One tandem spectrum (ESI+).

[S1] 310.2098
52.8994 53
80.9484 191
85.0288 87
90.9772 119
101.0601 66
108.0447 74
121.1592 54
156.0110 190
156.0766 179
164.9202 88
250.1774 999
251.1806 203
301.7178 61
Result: Best ion formula, uncertain: C18H29O4+. What was isolated is the M+1 isotope of that ion. Observed at 3.3 min.

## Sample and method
Organism or sample type: Homo sapiens
Mass spectrometer: Q Exactive
Material: blood plasma
Dataset: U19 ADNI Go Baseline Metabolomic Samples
Keywords: plasma
MassIVE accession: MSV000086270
